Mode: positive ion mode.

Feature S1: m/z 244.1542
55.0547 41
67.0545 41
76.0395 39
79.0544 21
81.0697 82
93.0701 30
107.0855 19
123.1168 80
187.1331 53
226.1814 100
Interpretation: Fragments with one fitting formula: 123.1168 C9H15+, 107.0855 C8H11+, 93.0701 C7H9+, 81.0697 C6H9+, 79.0544 C6H7+, 76.0395 C2H6NO2+, 67.0545 C5H7+, 55.0547 C4H7+. RT = 4.0 min

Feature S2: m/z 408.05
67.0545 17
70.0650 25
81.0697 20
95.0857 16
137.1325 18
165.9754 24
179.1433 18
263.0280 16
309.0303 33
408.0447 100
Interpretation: Fragments with one fitting formula: 137.1325 C10H17+, 95.0857 C7H11+, 81.0697 C6H9+, 70.0650 C4H8N+, 67.0545 C5H7+. Possible markers: 70.0650 (proline immonium). RT = 4.1 min

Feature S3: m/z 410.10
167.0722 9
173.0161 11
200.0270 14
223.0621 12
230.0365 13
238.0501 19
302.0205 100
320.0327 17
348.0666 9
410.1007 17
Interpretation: Likely calcium adduct ion: CaC10H28NO11S+. (p = 0.57). RT = 4.0 min

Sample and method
Sample origin: Homo sapiens
MS platform: Q Exactive
Sample: method: pHILIC, Q Exactive, positive mode MS/MS; clinical group: resistant hypertension patients; extract: chloroform/methanol/water (1:3:1); material: urine; smoking: Smoker
Project: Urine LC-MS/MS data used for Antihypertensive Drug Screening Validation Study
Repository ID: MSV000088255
